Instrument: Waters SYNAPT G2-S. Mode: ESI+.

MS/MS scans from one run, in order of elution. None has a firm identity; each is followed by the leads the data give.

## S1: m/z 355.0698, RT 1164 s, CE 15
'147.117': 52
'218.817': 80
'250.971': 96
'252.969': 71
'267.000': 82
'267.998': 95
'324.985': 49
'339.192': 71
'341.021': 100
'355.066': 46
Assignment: Small ions: 147.117 C11H15+. No formula scored well. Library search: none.

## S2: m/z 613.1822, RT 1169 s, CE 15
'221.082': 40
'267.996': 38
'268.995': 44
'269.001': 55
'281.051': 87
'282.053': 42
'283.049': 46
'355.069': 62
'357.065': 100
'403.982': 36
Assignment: No formula scored well. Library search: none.

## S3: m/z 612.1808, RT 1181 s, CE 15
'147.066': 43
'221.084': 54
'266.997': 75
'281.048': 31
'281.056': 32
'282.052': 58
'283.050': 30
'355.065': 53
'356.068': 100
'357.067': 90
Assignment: Reads as siloxane background ion. This scan alone may not settle the call.

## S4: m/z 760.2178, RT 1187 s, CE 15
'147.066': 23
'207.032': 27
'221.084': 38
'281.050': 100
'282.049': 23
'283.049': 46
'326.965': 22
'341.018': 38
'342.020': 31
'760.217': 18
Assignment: Reads as siloxane background ion.

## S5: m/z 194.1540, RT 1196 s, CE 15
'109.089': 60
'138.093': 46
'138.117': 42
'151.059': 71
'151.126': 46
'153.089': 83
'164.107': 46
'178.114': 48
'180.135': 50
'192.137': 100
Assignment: Tentative composition C12H20NO+. This scan alone may not settle the call. Some main peaks are unassigned, so the spectrum may be mixed.

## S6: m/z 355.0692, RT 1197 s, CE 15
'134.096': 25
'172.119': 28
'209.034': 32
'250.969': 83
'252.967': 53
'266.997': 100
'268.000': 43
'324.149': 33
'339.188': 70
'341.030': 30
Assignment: Small ions: 134.096 C9H12N+. No formula scored well. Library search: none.

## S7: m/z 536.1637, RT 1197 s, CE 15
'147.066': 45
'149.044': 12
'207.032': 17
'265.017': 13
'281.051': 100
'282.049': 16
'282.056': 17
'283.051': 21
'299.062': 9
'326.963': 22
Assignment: Reads as siloxane background ion.

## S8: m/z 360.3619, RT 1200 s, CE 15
'119.087': 6
'134.096': 4 [C9H12N+]
'247.016': 8
'268.299': 63 [C18H38N+ loss of C7H8]
'268.864': 5
'269.301': 32
'284.288': 7
'322.946': 6
'330.215': 8
'360.362': 100 [C25H46N+ (precursor)]
Assignment: Tentatively Cetalkonium, CCCCCCCCCCCCCCCC[N+](C)(C)Cc1ccccc1 or a related isomer (C25H46N, [M]+). Class: Benzene and substituted derivatives. This scan alone may not settle the call.
Ranked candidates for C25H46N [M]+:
  Cetalkonium, CCCCCCCCCCCCCCCC[N+](C)(C)Cc1ccccc1 0.54
  benzyl-diethyl-tetradecylazanium, CCCCCCCCCCCCCC[N+](CC)(CC)Cc1ccccc1 0.03
  none of these 0.43

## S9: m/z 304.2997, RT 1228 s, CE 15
'104.137': 4
'118.101': 5
'181.072': 8
'212.237': 99 [C14H30N+ loss of C7H8]
'213.241': 6
'222.935': 6
'250.962': 4
'262.180': 5
'265.017': 4
'304.301': 100 [C21H38N+ (precursor)]
Assignment: Tentatively Benzododecinium, CCCCCCCCCCCC[N+](C)(C)Cc1ccccc1 or a related isomer (C21H38N, [M]+). Class: Benzene and substituted derivatives. This scan alone may not settle the call.
Ranked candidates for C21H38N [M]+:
  Benzododecinium, CCCCCCCCCCCC[N+](C)(C)Cc1ccccc1 0.32
  none of these 0.68

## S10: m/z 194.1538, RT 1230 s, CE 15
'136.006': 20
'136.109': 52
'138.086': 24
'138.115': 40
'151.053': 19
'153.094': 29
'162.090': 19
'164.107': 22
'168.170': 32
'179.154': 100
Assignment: Tentative composition C12H20NO+. This scan alone may not settle the call. Some main peaks are unassigned, so the spectrum may be mixed.

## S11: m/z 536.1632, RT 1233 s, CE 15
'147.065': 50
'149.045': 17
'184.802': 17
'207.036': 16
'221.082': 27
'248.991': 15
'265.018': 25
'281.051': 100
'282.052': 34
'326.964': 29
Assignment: Reads as siloxane background ion. This scan alone may not settle the call.

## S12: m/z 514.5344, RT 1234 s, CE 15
'229.181': 7
'240.267': 16
'240.275': 14
'241.270': 10
'242.047': 9
'263.852': 8
'422.473': 77 [C29H60N+ loss of C7H8]
'423.472': 9
'475.041': 7
'514.534': 100 [C36H68N+ (precursor)]
Assignment: Tentative composition C36H68N+. This scan alone may not settle the call.
Ranked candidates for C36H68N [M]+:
  benzyl-methyl-di(tetradecyl)azanium, CCCCCCCCCCCCCC[N+](C)(CCCCCCCCCCCCCC)Cc1ccccc1 0.21
  none of these 0.79

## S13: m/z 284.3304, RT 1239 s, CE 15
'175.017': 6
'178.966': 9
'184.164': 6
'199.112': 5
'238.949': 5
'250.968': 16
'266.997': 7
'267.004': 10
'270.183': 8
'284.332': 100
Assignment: No formula scored well. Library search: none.

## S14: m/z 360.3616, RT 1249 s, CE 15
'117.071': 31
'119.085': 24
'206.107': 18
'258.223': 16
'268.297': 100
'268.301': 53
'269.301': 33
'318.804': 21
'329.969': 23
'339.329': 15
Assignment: Tentative composition C25H46N+.

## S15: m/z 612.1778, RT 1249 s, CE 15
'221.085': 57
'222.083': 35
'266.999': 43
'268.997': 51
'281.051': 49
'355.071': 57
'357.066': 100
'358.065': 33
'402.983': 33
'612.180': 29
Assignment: No formula scored well. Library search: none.

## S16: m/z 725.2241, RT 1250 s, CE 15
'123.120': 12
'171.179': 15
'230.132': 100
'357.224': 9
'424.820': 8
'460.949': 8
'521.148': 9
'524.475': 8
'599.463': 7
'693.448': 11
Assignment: Tentative composition C33H41O18+. This scan alone may not settle the call.

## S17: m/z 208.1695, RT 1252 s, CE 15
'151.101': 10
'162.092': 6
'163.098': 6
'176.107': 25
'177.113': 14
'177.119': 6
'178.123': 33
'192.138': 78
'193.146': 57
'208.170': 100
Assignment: Ranked ion formulas (unconfirmed): C13H22NO+, score 0.35. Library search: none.

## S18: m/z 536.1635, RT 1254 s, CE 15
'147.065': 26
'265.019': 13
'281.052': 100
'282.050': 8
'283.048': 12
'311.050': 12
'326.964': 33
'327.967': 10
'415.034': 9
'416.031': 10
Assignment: Reads as siloxane background ion.

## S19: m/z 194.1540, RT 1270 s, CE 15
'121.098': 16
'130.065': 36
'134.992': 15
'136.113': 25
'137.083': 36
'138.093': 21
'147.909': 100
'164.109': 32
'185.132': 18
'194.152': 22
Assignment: Tentative composition C12H20NO+. This scan alone may not settle the call. Some main peaks are unassigned, so the spectrum may be mixed.

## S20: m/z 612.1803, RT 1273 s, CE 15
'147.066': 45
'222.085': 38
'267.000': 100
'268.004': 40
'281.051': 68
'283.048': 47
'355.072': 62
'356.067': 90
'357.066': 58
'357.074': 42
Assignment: Small ions: 147.066 C6H11O4+. No formula scored well. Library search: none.

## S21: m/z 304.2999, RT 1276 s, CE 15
'212.238': 91 [C14H30N+ loss of C7H8]
'213.241': 19
'213.830': 5
'214.918': 5
'237.049': 5
'262.181': 13
'281.227': 7
'290.172': 7
'290.181': 7
'304.300': 100 [C21H38N+ (precursor)]
Assignment: Tentatively Benzododecinium, CCCCCCCCCCCC[N+](C)(C)Cc1ccccc1 or a related isomer (C21H38N, [M]+). Class: Benzene and substituted derivatives. This scan alone may not settle the call.
Ranked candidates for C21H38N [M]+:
  Benzododecinium, CCCCCCCCCCCC[N+](C)(C)Cc1ccccc1 0.54
  none of these 0.46

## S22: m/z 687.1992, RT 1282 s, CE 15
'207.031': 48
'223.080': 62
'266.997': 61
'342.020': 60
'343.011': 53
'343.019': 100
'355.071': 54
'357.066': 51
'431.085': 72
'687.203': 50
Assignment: Reads as siloxane background ion. This scan alone may not settle the call.

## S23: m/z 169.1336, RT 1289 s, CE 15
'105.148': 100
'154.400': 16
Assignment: Tentative composition C9H17N2O+. This scan alone may not settle the call. Some main peaks are unassigned, so the spectrum may be mixed.

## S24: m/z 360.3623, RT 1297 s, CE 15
'128.829': 8
'152.112': 18
'161.059': 9
'223.992': 22
'226.800': 8
'268.300': 90 [C18H38N+ loss of C7H8]
'269.301': 31
'339.067': 8
'348.379': 8
'360.363': 100 [C25H46N+ (precursor)]
Assignment: Tentatively Cetalkonium, CCCCCCCCCCCCCCCC[N+](C)(C)Cc1ccccc1 or a related isomer (C25H46N, [M]+). Class: Benzene and substituted derivatives. This scan alone may not settle the call.
Ranked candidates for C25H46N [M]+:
  Cetalkonium, CCCCCCCCCCCCCCCC[N+](C)(C)Cc1ccccc1 0.54
  none of these 0.46

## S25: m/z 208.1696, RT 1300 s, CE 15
'149.084': 7
'162.091': 22
'165.115': 14 [C10H15NO+•]
'176.104': 7
'176.108': 12
'177.115': 9
'178.123': 54 [C11H16NO+ loss of C2H6]
'192.139': 81 [C12H18NO+ loss of CH4]
'193.146': 74 [C12H19NO+•]
'208.170': 100 [C13H22NO+ (precursor)]
Assignment: Tentative composition C13H22NO+.
Ranked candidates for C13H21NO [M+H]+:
  CC(C)(C)c1ccc(O)c(C(C)(C)C)n1 (in silico) 0.13
  none of these 0.87

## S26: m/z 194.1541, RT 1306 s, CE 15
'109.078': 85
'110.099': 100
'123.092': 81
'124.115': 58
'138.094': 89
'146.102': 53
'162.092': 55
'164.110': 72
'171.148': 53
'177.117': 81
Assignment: Tentative composition C12H20NO+. This scan alone may not settle the call. Some main peaks are unassigned, so the spectrum may be mixed.

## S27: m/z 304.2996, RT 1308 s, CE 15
'137.911': 6
'212.237': 74 [C14H30N+ loss of C7H8]
'213.240': 12
'246.151': 7
'248.980': 4
'264.965': 5
'265.220': 6
'267.004': 5
'293.908': 6
'304.301': 100 [C21H38N+ (precursor)]
Assignment: Benzododecinium, CCCCCCCCCCCC[N+](C)(C)Cc1ccccc1 or a close isomer (C21H38N, [M]+). Class: Benzene and substituted derivatives. This scan alone may not settle the call.
Ranked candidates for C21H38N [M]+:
  Benzododecinium, CCCCCCCCCCCC[N+](C)(C)Cc1ccccc1 0.92
  none of these 0.08

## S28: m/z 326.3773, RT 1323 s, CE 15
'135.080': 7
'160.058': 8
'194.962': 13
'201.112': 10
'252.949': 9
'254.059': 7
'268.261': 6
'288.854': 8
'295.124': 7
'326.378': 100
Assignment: Tentative composition C22H48N+. This scan alone may not settle the call. The spectrum may be mixed.

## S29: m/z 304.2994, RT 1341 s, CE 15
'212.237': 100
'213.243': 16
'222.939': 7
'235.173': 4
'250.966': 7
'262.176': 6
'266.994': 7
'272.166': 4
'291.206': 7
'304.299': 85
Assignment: The ion is C21H38N+. This scan alone may not settle the call.

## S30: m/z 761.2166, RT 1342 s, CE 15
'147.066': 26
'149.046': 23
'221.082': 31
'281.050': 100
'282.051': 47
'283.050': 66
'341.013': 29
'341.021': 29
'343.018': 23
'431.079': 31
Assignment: Small ions: 149.046 C6H5N4O+, 147.066 C7H7N4+. No formula scored well. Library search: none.
